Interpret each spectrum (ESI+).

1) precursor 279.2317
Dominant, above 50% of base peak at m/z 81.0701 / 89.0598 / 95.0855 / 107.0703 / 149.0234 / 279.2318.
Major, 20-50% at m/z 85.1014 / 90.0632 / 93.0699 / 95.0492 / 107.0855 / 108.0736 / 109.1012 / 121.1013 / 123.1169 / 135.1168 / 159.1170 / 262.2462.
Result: The ion is C18H31O2+. Eluted at 640 s.
Peak assignments: 81.0701: C6H9+; 85.1014: C6H13+; 93.0699: C7H9+; 95.0492: C6H7O+; 95.0855: C7H11+; 107.0855: C8H11+; 109.1012: C8H13+; 121.1013: C9H13+; 123.1169: C9H15+; 135.1168: C10H15+; 279.2318: C18H31O2+ precursor

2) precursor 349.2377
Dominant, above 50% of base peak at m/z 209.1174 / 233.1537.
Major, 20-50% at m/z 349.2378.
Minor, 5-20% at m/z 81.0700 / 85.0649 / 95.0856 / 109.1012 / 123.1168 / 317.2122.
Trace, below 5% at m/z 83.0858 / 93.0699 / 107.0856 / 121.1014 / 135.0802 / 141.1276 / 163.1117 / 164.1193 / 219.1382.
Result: The ion is C21H33O4+. A better scan would help confirm this. Eluted at 658 s.
Peak assignments: 81.0700: C6H9+; 85.0649: C5H9O+; 95.0856: C7H11+; 109.1012: C8H13+; 123.1168: C9H15+; 135.0802: C9H11O+; 209.1174: C12H17O3+; 233.1537: C15H21O2+; 317.2122: C20H29O3+; 349.2378: C21H33O4+ precursor

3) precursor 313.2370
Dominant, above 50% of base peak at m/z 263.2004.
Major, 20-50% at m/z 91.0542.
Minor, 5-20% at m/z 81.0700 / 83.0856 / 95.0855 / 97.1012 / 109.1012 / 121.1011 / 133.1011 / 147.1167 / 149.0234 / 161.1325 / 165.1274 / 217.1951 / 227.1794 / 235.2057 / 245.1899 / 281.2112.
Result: Tentatively the lipid FA 17:2;O2 methyl ester (C18H32O4, [M+H]+). Eluted at 634 s.
Peak assignments: 81.0700: C6H9+; 83.0856: C6H11+; 91.0542: C7H7+; 95.0855: C7H11+; 97.1012: C7H13+; 109.1012: C8H13+; 121.1011: C9H13+; 147.1167: C11H15+; 161.1325: C12H17+; 165.1274: C11H17O+; 217.1951: C16H25+; 227.1794: C17H23+; 235.2057: C16H27O+; 245.1899: C17H25O+; 263.2004: C17H27O2+; 281.2112: C17H29O3+

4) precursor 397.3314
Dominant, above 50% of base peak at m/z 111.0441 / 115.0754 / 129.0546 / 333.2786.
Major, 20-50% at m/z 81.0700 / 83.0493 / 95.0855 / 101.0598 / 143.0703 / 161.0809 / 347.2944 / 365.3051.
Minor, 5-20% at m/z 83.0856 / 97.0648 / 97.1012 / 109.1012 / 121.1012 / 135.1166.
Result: Likely formula C24H44O4 ([M+H]+, ion C24H45O4+). Eluted at 672 s.
Peak assignments: 81.0700: C6H9+; 83.0493: C5H7O+; 83.0856: C6H11+; 95.0855: C7H11+; 97.0648: C6H9O+; 97.1012: C7H13+; 101.0598: C5H9O2+; 109.1012: C8H13+; 111.0441: C6H7O2+; 115.0754: C6H11O2+; 121.1012: C9H13+; 129.0546: C6H9O3+; 135.1166: C10H15+; 143.0703: C7H11O3+; 161.0809: C7H13O4+; 333.2786: C22H37O2+; 347.2944: C23H39O2+; 365.3051: C23H41O3+

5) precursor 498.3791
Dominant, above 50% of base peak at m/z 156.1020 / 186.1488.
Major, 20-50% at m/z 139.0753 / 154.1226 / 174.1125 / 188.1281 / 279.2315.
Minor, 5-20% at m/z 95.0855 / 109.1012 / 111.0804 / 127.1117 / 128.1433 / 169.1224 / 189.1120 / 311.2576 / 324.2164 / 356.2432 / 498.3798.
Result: Likely formula C28H51NO6 ([M+H]+, ion C28H52NO6+). Likely class: Fatty Acyls. Eluted at 642 s.
Peak assignments: 95.0855: C7H11+; 109.1012: C8H13+; 111.0804: C7H11O+; 127.1117: C8H15O+; 128.1433: C8H18N+; 139.0753: C8H11O2+; 154.1226: C9H16NO+; 156.1020: C8H14NO2+; 169.1224: C10H17O2+; 174.1125: C8H16NO3+; 186.1488: C10H20NO2+; 188.1281: C9H18NO3+; 189.1120: C9H17O4+; 279.2315: C18H31O2+; 311.2576: C19H35O3+; 324.2164: C18H30NO4+; 356.2432: C19H34NO5+; 498.3798: C28H52NO6+ precursor

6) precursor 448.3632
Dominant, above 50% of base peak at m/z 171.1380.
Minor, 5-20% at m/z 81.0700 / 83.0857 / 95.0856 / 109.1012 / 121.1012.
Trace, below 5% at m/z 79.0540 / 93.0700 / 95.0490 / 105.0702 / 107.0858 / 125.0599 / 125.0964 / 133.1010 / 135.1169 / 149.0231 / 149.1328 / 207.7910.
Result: Likely formula C24H46O6 ([M+NH4]+, ion C24H50NO6+). Eluted at 668 s.
Peak assignments: 81.0700: C6H9+; 83.0857: C6H11+; 93.0700: C7H9+; 95.0856: C7H11+; 109.1012: C8H13+; 121.1012: C9H13+; 171.1380: C10H19O2+

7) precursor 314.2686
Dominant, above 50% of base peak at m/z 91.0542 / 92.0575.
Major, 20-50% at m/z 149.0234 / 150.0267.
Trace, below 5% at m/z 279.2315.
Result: The ion is C18H36NO3+. A better scan would help confirm this. Eluted at 630 s.

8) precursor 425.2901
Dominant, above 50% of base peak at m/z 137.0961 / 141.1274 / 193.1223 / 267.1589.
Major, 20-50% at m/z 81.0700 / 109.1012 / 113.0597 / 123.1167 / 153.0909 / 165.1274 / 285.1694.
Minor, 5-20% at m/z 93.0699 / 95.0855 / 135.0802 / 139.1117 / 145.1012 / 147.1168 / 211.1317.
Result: Likely formula C24H40O6 ([M+H]+, ion C24H41O6+). Eluted at 631 s.
Peak assignments: 81.0700: C6H9+; 93.0699: C7H9+; 95.0855: C7H11+; 109.1012: C8H13+; 113.0597: C6H9O2+; 123.1167: C9H15+; 135.0802: C9H11O+; 137.0961: C9H13O+; 139.1117: C9H15O+; 141.1274: C9H17O+; 147.1168: C11H15+; 153.0909: C9H13O2+; 165.1274: C11H17O+; 193.1223: C12H17O2+; 267.1589: C15H23O4+; 285.1694: C15H25O5+

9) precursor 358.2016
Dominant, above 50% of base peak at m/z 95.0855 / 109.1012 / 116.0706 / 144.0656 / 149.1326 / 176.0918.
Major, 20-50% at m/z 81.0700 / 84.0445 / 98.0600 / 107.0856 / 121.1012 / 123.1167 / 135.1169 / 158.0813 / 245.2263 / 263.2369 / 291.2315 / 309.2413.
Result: Best ion formula, uncertain: C21H28NO4+. A better scan would help confirm this. Eluted at 632 s.
Peak assignments: 81.0700: C6H9+; 95.0855: C7H11+; 107.0856: C8H11+; 109.1012: C8H13+; 121.1012: C9H13+; 123.1167: C9H15+; 135.1169: C10H15+; 149.1326: C11H17+; 158.0813: C7H12NO3+; 176.0918: C7H14NO4+

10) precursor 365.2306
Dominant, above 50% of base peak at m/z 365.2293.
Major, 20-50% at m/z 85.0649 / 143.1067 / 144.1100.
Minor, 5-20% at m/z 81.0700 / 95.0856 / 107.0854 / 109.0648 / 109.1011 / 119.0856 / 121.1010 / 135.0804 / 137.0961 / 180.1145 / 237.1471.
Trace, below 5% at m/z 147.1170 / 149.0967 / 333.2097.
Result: By mass alone: 149.0967 C10H13O+, 147.1170 C11H15+, 143.1067 C8H15O2+, 137.0961 C9H13O+, 135.0804 C9H11O+, 121.1010 C9H13+, 119.0856 C9H11+, 109.1011 C8H13+, 109.0648 C7H9O+, 107.0854 C8H11+, 95.0856 C7H11+, 85.0649 C5H9O+, 81.0700 C6H9+. No confident formula. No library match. Eluted at 629 s.

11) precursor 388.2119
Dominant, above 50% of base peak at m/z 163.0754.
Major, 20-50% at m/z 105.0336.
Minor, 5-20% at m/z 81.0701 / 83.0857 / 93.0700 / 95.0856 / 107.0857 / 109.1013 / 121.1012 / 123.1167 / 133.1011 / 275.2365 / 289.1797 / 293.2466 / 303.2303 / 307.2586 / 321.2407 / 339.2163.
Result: Best ion formula, uncertain: C22H30NO5+. Eluted at 627 s.
Peak assignments: 81.0701: C6H9+; 83.0857: C6H11+; 93.0700: C7H9+; 95.0856: C7H11+; 105.0336: C7H5O+; 107.0857: C8H11+; 109.1013: C8H13+; 121.1012: C9H13+; 123.1167: C9H15+; 163.0754: C10H11O2+; 289.1797: C18H25O3+

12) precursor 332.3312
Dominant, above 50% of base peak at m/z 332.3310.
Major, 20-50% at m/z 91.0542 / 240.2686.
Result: Benzyl-dimethyl-tetradecylammonium, CCCCCCCCCCCCCC[N+](C)(C)Cc1ccccc1 or a close isomer (C23H42N, [M]+). Eluted at 628 s.
Peak assignments: 91.0542: C7H7+; 240.2686: C16H34N+; 332.3310: C23H42N+ precursor
Chance of each structure for C23H42N [M]+: Benzyl-dimethyl-tetradecylammonium, CCCCCCCCCCCCCC[N+](C)(C)Cc1ccccc1 0.97; none of these 0.03

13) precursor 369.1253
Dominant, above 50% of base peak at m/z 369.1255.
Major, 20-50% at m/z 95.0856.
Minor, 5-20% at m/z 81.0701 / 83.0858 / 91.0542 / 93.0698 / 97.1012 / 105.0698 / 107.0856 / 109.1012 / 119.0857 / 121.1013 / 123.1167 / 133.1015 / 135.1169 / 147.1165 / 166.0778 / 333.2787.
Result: Likely formula C21H21O4P ([M+H]+, ion C21H22O4P+). A better scan would help confirm this. Eluted at 647 s.
Peak assignments: 81.0701: C6H9+; 83.0858: C6H11+; 91.0542: C7H7+; 93.0698: C7H9+; 95.0856: C7H11+; 97.1012: C7H13+; 105.0698: C8H9+; 107.0856: C8H11+; 109.1012: C8H13+; 119.0857: C9H11+; 121.1013: C9H13+; 123.1167: C9H15+; 135.1169: C10H15+; 147.1165: C11H15+; 166.0778: C13H10+•; 369.1255: C21H22O4P+ precursor
Chance of each structure for C21H21O4P [M+H]+: Tris(4-methylphenyl) phosphate, Cc1ccc(OP(=O)(Oc2ccc(C)cc2)Oc2ccc(C)cc2)cc1 0.16; Tri-o-tolyl phosphate, Cc1ccccc1OP(=O)(Oc1ccccc1C)Oc1ccccc1C 0.13; Tri-m-Tolyl Phosphate, Cc1cccc(OP(=O)(Oc2cccc(C)c2)Oc2cccc(C)c2)c1 0.06; none of these 0.65

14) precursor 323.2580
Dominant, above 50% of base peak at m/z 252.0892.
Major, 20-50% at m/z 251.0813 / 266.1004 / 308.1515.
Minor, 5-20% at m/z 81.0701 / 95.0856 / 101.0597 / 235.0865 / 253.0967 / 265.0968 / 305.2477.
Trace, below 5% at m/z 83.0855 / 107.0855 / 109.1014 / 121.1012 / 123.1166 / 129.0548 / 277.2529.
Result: Best ion formula, uncertain: C20H35O3+. Much of the strong signal is not assigned to this ion. Eluted at 663 s.

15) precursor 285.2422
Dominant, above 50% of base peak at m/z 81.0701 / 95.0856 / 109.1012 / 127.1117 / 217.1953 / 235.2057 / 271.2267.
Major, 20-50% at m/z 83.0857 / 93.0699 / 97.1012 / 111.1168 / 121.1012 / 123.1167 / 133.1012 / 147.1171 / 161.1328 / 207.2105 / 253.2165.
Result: Likely formula C17H32O3 ([M+H]+, ion C17H33O3+). Eluted at 656 s.
Peak assignments: 81.0701: C6H9+; 83.0857: C6H11+; 93.0699: C7H9+; 95.0856: C7H11+; 97.1012: C7H13+; 109.1012: C8H13+; 111.1168: C8H15+; 121.1012: C9H13+; 123.1167: C9H15+; 127.1117: C8H15O+; 147.1171: C11H15+; 207.2105: C15H27+; 217.1953: C16H25+; 235.2057: C16H27O+; 253.2165: C16H29O2+; 271.2267: C16H31O3+
Chance of each structure for C17H32O3 [M+H]+: methyl 12-oxohexadecanoate, CCCCC(=O)CCCCCCCCCCC(=O)OC 0.10; methyl 11-oxohexadecanoate, CCCCCC(=O)CCCCCCCCCC(=O)OC 0.03; none of these 0.87

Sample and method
Source given for the study: environmental samples
Acquired on: Q Exactive
Material: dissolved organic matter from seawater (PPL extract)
Extract: solid phase extraction (PPL), methanol
Method: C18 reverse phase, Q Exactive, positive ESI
Title: Lab ETNP 2017 and 2018
